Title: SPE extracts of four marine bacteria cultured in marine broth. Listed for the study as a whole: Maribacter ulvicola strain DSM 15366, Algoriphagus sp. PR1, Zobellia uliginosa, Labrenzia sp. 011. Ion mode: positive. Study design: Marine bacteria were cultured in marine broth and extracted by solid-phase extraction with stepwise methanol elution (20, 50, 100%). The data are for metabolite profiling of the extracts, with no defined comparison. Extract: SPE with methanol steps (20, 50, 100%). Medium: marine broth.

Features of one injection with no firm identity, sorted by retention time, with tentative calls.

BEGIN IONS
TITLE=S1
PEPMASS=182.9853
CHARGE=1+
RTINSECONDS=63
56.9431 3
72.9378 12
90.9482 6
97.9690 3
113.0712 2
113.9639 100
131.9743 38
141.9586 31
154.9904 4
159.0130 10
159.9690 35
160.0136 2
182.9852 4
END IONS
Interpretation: Likely inorganic or metal-containing ion.

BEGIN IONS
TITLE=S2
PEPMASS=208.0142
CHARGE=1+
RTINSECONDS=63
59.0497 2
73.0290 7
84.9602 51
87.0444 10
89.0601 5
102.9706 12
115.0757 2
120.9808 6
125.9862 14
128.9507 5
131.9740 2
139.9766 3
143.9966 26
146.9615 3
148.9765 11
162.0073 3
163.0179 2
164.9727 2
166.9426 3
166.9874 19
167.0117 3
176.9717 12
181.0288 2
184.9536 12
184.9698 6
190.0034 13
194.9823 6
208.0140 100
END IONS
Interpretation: Neutral losses: H2O to 190.0034, CH5N to 176.9717. Low-mass fragments fit 73.0290 C3H5O2+.

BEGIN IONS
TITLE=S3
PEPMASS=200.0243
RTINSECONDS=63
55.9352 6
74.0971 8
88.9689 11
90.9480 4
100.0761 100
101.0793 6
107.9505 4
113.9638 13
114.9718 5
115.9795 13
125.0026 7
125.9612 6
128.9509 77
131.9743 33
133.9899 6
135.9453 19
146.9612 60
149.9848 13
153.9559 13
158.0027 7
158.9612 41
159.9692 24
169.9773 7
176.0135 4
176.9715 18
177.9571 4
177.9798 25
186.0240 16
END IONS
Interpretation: Likely inorganic or metal-containing ion.

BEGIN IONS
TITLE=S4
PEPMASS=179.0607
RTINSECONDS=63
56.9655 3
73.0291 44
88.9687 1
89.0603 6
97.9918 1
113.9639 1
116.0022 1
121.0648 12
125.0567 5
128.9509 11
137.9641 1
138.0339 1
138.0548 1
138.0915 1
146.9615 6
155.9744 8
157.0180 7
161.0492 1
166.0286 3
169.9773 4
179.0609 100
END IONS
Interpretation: Low-mass fragments fit 89.0603 C4H9O2+, 73.0291 C3H5O2+. Tentative formulas, best first: C4H11N4O2S+ (score 0.12, explains 31%).

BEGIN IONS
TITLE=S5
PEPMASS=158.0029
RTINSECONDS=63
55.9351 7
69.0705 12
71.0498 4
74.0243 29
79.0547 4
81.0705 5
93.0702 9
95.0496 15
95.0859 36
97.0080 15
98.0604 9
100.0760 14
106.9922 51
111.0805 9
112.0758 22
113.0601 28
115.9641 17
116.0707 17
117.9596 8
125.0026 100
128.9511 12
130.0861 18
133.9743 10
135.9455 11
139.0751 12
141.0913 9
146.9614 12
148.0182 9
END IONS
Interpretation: Unassigned.

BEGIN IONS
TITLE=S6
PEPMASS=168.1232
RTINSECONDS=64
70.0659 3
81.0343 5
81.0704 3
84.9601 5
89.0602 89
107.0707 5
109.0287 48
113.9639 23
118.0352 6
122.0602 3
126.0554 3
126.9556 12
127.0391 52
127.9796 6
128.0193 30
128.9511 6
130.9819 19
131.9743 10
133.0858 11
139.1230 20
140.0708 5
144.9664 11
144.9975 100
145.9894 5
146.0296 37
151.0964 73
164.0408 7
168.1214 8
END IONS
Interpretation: Likely formula C6H14O4 ([M+NH4]+, ion C6H18NO4+). Much of the strong signal is not assigned to this ion.

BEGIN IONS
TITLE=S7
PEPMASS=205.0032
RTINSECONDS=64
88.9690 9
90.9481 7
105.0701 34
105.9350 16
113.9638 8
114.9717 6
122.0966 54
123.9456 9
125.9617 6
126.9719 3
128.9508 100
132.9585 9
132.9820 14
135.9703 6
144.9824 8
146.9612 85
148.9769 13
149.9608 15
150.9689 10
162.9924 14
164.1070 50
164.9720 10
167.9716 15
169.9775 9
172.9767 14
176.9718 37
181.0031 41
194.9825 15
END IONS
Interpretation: Likely inorganic or metal-containing ion.

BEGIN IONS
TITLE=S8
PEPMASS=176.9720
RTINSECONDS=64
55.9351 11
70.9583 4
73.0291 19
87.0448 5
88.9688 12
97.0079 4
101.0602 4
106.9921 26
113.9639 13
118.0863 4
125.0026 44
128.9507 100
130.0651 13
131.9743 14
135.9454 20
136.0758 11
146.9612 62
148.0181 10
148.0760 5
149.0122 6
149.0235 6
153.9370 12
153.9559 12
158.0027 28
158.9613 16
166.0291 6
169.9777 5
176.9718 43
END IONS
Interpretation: Likely inorganic or metal-containing ion.

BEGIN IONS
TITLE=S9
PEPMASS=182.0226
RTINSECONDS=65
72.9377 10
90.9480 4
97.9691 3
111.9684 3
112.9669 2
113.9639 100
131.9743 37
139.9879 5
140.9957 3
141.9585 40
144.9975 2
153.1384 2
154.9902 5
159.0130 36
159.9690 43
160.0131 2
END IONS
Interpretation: Likely inorganic or metal-containing ion.

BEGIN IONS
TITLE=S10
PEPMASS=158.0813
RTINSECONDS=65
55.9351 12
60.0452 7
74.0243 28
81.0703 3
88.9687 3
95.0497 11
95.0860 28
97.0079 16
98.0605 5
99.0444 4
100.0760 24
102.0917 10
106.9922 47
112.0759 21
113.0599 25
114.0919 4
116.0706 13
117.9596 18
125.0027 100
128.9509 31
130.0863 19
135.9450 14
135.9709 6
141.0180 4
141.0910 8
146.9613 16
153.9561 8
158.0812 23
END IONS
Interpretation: Ion formula C7H12NO3+; adduct and structure open.

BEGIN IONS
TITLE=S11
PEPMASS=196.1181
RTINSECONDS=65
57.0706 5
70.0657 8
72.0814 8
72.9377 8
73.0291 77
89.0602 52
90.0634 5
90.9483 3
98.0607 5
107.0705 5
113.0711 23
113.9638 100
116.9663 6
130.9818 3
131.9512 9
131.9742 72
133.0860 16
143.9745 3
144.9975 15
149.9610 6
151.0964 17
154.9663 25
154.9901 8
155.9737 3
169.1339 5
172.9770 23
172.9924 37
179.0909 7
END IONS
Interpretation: Ion formula C7H18NO5+; adduct and structure open. Much of the strong signal is not assigned to this ion.

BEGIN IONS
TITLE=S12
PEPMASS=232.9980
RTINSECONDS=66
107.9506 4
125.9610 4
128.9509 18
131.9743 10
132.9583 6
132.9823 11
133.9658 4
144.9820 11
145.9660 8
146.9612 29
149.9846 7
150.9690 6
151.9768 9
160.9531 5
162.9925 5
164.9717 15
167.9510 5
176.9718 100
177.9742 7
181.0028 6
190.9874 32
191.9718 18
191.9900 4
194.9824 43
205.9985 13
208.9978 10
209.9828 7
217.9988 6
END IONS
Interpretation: Likely inorganic or metal-containing ion.

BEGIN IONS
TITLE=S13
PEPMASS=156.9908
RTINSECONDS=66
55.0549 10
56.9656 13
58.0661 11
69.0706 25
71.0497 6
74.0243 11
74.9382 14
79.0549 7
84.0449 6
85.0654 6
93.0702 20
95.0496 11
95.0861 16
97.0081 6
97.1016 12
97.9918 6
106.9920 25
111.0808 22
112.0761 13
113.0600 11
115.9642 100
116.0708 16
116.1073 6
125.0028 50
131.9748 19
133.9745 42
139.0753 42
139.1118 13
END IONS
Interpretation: Not annotated.

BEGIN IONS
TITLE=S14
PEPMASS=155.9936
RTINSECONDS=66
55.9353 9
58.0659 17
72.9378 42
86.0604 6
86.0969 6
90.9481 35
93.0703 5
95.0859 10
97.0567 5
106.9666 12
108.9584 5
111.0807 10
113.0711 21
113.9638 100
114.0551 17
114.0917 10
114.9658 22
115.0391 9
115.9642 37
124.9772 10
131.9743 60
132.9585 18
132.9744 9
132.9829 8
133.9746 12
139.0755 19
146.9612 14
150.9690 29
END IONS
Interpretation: Unknown.

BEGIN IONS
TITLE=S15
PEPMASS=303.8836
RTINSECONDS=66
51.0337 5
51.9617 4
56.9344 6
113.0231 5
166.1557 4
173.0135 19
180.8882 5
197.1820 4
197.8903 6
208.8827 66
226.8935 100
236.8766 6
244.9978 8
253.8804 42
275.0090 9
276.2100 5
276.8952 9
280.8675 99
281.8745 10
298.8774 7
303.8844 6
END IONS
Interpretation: Likely inorganic or metal-containing ion.

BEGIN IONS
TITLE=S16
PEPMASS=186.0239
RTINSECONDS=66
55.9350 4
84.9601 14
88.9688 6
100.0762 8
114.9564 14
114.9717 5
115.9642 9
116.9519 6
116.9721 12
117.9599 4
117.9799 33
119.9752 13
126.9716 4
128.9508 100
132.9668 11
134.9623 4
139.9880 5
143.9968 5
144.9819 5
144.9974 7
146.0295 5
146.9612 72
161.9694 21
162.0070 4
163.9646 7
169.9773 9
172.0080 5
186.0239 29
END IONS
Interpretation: Likely inorganic or metal-containing ion.

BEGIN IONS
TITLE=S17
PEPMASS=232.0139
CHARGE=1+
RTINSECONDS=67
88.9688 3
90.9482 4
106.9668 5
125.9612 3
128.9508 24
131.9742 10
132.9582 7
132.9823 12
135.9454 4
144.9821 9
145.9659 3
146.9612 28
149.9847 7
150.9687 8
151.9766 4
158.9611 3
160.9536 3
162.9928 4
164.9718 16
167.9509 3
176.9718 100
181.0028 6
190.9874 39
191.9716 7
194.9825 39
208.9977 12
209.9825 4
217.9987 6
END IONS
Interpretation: Likely inorganic or metal-containing ion.

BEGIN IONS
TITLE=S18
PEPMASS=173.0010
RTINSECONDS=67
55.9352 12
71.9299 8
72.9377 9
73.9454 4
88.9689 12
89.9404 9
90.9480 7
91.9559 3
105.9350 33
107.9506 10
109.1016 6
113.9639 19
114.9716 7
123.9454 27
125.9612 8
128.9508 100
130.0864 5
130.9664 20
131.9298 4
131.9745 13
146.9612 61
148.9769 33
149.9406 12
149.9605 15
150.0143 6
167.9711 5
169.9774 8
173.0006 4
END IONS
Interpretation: Likely inorganic or metal-containing ion.

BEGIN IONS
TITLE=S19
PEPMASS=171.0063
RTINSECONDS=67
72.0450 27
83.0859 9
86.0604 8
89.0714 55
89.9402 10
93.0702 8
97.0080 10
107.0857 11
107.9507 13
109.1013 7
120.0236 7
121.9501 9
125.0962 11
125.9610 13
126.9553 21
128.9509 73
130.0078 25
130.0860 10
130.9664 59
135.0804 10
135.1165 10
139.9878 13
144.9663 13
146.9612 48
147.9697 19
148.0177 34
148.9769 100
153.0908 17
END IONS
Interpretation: No confident match or formula.
